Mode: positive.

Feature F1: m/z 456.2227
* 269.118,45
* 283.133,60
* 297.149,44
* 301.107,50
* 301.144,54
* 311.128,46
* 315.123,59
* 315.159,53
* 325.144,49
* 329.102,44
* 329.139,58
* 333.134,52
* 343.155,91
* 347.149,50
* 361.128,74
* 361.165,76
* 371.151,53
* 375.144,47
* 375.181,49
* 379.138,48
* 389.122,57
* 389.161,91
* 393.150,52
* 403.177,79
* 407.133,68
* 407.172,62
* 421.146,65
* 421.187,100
Likely formula C22H30O9 ([M+NH4]+, ion C22H34NO9+). Elutes at 399 s.

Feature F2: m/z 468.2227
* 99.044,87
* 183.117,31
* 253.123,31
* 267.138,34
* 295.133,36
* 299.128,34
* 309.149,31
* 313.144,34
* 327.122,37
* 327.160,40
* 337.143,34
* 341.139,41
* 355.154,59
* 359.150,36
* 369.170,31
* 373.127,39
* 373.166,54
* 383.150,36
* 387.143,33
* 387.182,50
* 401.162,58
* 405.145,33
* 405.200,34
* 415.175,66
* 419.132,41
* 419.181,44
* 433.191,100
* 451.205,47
The ion is C23H34NO9+. Elutes at 402 s.
Peak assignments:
99.044: C5H7O2+
183.117: C14H15+
253.123: C17H17O2+
309.149: C20H21O3+
327.160: C20H23O4+
337.143: C21H21O4+
341.139: C20H21O5+
355.154: C21H23O5+
359.150: C20H23O6+
369.170: C22H25O5+
373.166: C21H25O6+
383.150: C22H23O6+
405.200: C18H31NO9+•
415.175: C23H27O7+

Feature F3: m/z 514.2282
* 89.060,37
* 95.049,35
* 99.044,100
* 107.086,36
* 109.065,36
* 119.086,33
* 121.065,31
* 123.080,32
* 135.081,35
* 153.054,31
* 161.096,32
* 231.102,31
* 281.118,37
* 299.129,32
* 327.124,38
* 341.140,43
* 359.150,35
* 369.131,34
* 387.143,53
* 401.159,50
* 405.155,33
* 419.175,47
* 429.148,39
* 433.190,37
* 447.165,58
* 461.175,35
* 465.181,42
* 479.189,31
Likely formula C24H32O11 ([M+NH4]+, ion C24H36NO11+). Elutes at 408 s.
Peak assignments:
89.060: C4H9O2+
95.049: C6H7O+
99.044: C5H7O2+
107.086: C8H11+
109.065: C7H9O+
119.086: C9H11+
121.065: C8H9O+
123.080: C8H11O+
135.081: C9H11O+
153.054: C8H9O3+
161.096: C11H13O+
231.102: C14H15O3+
281.118: C18H17O3+
387.143: C21H23O7+
401.159: C22H25O7+
405.155: C21H25O8+
447.165: C23H27O9+

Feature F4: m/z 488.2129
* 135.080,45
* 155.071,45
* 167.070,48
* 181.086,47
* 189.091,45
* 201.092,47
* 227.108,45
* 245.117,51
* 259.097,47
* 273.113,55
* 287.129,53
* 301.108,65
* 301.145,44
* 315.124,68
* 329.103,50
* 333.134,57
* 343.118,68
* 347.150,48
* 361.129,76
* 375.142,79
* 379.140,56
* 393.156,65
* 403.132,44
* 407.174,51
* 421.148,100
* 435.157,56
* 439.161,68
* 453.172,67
The ion is C22H34NO11+. Elutes at 397 s.
Peak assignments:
135.080: C9H11O+
155.071: C8H11O3+
167.070: C9H11O3+
181.086: C10H13O3+
189.091: C12H13O2+
201.092: C13H13O2+
245.117: C15H17O3+
259.097: C15H15O4+
343.118: C19H19O6+
361.129: C19H21O7+
379.140: C19H23O8+
393.156: C20H25O8+
439.161: C21H27O10+

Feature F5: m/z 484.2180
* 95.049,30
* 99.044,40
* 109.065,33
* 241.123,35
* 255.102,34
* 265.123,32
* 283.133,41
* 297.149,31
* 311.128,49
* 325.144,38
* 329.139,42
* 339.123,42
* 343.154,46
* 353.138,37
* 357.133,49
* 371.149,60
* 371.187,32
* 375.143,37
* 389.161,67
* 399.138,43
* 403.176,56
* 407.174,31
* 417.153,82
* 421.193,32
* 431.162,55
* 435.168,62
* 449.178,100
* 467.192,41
Likely formula C23H30O10 ([M+NH4]+, ion C23H34NO10+). Elutes at 407 s.
Peak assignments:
95.049: C6H7O+
99.044: C5H7O2+
109.065: C7H9O+
241.123: C16H17O2+
255.102: C16H15O3+
265.123: C18H17O2+
325.144: C20H21O4+
339.123: C20H19O5+
343.154: C20H23O5+
353.138: C21H21O5+
357.133: C20H21O6+
371.149: C21H23O6+
375.143: C20H23O7+
403.176: C22H27O7+
467.192: C23H31O10+

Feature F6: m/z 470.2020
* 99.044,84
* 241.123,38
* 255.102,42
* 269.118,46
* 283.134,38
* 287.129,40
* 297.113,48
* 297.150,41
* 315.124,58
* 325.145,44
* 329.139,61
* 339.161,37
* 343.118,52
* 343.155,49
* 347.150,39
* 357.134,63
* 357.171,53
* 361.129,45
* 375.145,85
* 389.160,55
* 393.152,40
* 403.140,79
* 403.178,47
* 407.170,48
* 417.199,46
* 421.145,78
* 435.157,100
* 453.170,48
The ion is C22H32NO10+. Elutes at 400 s.

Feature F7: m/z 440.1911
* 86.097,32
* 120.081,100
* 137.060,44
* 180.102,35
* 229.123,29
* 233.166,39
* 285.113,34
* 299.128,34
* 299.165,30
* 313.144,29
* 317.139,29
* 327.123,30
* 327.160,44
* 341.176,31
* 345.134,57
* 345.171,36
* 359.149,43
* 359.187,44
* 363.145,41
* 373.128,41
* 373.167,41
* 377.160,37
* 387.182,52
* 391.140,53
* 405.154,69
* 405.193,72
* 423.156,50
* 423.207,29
Ion formula probably C21H30NO9+. Elutes at 408 s.
Peak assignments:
137.060: C8H9O2+
180.102: C10H14NO2+
229.123: C15H17O2+
299.128: C18H19O4+
299.165: C19H23O3+
313.144: C19H21O4+
317.139: C18H21O5+
327.123: C19H19O5+
327.160: C20H23O4+
345.134: C19H21O6+
359.149: C20H23O6+
363.145: C19H23O7+
373.128: C20H21O7+
377.160: C20H25O7+
391.140: C20H23O8+
405.154: C21H25O8+

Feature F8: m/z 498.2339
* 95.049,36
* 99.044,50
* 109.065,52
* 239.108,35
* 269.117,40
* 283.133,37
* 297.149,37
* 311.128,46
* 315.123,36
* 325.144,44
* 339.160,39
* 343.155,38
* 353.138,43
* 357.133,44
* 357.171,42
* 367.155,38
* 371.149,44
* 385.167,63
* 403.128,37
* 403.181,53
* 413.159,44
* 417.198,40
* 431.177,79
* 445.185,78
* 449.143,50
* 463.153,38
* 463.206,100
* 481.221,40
Ion formula probably C24H36NO10+. Elutes at 399 s.

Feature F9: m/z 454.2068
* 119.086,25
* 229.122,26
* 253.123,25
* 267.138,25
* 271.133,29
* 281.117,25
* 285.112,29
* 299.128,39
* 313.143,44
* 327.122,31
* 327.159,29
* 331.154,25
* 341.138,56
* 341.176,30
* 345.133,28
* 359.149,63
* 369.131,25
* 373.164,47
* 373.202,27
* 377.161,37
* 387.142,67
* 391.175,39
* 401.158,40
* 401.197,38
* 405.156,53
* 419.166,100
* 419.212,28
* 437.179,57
Likely formula C22H28O9 ([M+NH4]+, ion C22H32NO9+). Elutes at 409 s.
Peak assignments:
119.086: C9H11+
229.122: C15H17O2+
271.133: C17H19O3+
313.143: C19H21O4+
327.122: C19H19O5+
327.159: C20H23O4+
331.154: C19H23O5+
341.138: C20H21O5+
341.176: C21H25O4+
345.133: C19H21O6+
359.149: C20H23O6+
373.164: C21H25O6+
377.161: C20H25O7+
391.175: C21H27O7+
405.156: C21H25O8+

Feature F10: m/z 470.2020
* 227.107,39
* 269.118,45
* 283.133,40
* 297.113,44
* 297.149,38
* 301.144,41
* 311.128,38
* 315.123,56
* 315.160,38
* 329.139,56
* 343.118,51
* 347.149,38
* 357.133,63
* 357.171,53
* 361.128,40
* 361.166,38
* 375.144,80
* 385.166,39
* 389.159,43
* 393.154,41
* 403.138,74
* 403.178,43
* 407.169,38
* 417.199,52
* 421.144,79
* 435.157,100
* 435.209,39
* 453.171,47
The ion is C22H32NO10+. Elutes at 405 s.
Peak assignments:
227.107: C15H15O2+
297.149: C19H21O3+
301.144: C18H21O4+
311.128: C19H19O4+
315.160: C19H23O4+
329.139: C19H21O5+
343.118: C19H19O6+
347.149: C19H23O6+
357.133: C20H21O6+
357.171: C21H25O5+
361.128: C19H21O7+
375.144: C20H23O7+
389.159: C21H25O7+
393.154: C20H25O8+
403.138: C21H23O8+
407.169: C21H27O8+
417.199: C19H31NO9+•

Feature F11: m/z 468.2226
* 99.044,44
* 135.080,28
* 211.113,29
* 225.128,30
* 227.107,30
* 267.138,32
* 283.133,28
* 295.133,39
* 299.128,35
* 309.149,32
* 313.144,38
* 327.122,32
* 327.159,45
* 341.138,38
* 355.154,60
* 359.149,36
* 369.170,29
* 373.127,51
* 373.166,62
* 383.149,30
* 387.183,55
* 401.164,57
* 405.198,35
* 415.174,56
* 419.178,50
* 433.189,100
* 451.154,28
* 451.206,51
Likely formula C23H30O9 ([M+NH4]+, ion C23H34NO9+). Elutes at 409 s.

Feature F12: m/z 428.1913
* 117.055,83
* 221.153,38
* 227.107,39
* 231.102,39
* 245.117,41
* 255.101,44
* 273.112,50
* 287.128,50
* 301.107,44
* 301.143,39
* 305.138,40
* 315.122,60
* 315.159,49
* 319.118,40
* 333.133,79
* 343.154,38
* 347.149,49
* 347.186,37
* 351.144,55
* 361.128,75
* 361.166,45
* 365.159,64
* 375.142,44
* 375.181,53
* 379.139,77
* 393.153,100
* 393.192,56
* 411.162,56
Likely formula C20H26O9 ([M+NH4]+, ion C20H30NO9+). Elutes at 396 s.
Peak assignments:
117.055: C5H9O3+
221.153: C14H21O2+
227.107: C15H15O2+
231.102: C14H15O3+
245.117: C15H17O3+
287.128: C17H19O4+
301.107: C17H17O5+
301.143: C18H21O4+
305.138: C17H21O5+
315.122: C18H19O5+
315.159: C19H23O4+
319.118: C17H19O6+
333.133: C18H21O6+
347.149: C19H23O6+
351.144: C18H23O7+
361.128: C19H21O7+
365.159: C19H25O7+
379.139: C19H23O8+

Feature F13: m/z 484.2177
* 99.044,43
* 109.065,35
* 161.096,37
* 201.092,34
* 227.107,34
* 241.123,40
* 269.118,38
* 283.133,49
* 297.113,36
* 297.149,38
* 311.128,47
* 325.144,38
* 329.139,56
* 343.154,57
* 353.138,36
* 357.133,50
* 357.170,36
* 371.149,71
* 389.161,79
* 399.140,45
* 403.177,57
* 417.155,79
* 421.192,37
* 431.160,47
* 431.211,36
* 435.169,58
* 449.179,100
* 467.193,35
Likely formula C23H30O10 ([M+NH4]+, ion C23H34NO10+). Elutes at 401 s.
Peak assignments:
99.044: C5H7O2+
109.065: C7H9O+
161.096: C11H13O+
201.092: C13H13O2+
227.107: C15H15O2+
241.123: C16H17O2+
325.144: C20H21O4+
343.154: C20H23O5+
353.138: C21H21O5+
357.133: C20H21O6+
357.170: C21H25O5+
371.149: C21H23O6+
389.161: C21H25O7+
417.155: C22H25O8+

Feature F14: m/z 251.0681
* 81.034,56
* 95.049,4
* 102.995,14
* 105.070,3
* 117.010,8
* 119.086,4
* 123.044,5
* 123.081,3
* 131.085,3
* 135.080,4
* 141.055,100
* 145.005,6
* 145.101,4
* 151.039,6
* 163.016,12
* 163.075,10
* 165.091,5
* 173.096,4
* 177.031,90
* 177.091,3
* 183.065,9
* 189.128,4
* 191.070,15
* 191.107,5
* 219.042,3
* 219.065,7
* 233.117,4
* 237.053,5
Ion formula probably C11H16KO4+. Another ion of the same compound would help confirm this. Elutes at 404 s.
Peak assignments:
81.034: C5H5O+
95.049: C6H7O+
102.995: C5H4K+
117.010: C6H6K+
123.044: C7H7O2+
141.055: C7H9O3+
145.005: C7H6KO+
151.039: C8H7O3+
163.016: C7H8KO2+
163.075: C10H11O2+
165.091: C10H13O2+
177.031: C8H10KO2+
183.065: C9H11O4+
237.053: C10H14KO4+

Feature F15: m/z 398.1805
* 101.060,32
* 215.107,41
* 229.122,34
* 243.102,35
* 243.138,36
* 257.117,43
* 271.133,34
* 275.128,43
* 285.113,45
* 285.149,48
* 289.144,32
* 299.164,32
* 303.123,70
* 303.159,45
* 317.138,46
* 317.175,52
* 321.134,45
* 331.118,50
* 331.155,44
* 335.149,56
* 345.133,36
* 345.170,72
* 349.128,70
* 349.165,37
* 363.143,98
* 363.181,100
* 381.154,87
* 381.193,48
Likely formula C19H24O8 ([M+NH4]+, ion C19H28NO8+). Elutes at 402 s.
Peak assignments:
101.060: C5H9O2+
215.107: C14H15O2+
229.122: C15H17O2+
243.138: C16H19O2+
257.117: C16H17O3+
271.133: C17H19O3+
275.128: C16H19O4+
285.113: C17H17O4+
285.149: C18H21O3+
289.144: C17H21O4+
303.123: C17H19O5+
303.159: C18H23O4+
317.138: C18H21O5+
321.134: C17H21O6+
331.118: C18H19O6+
335.149: C18H23O6+
345.133: C19H21O6+
349.128: C18H21O7+
363.143: C19H23O7+
381.154: C19H25O8+

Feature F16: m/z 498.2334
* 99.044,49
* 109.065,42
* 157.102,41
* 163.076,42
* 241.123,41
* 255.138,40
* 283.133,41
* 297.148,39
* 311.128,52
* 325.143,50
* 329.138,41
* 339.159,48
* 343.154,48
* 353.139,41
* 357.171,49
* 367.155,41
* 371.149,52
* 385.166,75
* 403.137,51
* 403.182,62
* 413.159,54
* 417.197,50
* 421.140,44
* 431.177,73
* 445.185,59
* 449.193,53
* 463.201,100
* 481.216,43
The ion is C24H36NO10+. Elutes at 414 s.

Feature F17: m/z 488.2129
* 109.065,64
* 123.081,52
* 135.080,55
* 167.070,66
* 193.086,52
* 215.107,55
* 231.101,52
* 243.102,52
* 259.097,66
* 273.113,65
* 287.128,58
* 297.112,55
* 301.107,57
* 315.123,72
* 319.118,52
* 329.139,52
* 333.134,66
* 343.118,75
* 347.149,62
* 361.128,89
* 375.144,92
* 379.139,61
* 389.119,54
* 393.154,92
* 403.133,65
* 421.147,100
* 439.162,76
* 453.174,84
Likely formula C22H30O11 ([M+NH4]+, ion C22H34NO11+). Elutes at 403 s.
Peak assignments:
109.065: C7H9O+
123.081: C8H11O+
135.080: C9H11O+
167.070: C9H11O3+
193.086: C11H13O3+
215.107: C14H15O2+
231.101: C14H15O3+
243.102: C15H15O3+
259.097: C15H15O4+
329.139: C19H21O5+
343.118: C19H19O6+
347.149: C19H23O6+
361.128: C19H21O7+
375.144: C20H23O7+
379.139: C19H23O8+
393.154: C20H25O8+

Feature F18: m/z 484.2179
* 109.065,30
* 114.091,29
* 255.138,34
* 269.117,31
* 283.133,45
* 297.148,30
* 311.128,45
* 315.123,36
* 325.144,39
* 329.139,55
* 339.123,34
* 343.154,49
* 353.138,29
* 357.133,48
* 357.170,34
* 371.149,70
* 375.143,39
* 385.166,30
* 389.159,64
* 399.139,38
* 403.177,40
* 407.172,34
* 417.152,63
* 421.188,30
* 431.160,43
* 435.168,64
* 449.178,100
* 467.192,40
The ion is C23H34NO10+. Elutes at 413 s.
Peak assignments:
109.065: C7H9O+
255.138: C17H19O2+
325.144: C20H21O4+
339.123: C20H19O5+
343.154: C20H23O5+
353.138: C21H21O5+
357.133: C20H21O6+
357.170: C21H25O5+
371.149: C21H23O6+
375.143: C20H23O7+
389.159: C21H25O7+
467.192: C23H31O10+

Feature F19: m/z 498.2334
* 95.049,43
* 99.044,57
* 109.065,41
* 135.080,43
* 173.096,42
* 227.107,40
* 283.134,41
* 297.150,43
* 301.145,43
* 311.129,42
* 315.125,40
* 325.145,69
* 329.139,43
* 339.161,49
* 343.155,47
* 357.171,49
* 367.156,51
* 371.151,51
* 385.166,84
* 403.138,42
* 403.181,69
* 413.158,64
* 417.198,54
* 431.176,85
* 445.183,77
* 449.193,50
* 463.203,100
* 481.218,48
The ion is C24H36NO10+. Elutes at 408 s.

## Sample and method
Source given for the study: environmental samples
MS platform: Q Exactive
Study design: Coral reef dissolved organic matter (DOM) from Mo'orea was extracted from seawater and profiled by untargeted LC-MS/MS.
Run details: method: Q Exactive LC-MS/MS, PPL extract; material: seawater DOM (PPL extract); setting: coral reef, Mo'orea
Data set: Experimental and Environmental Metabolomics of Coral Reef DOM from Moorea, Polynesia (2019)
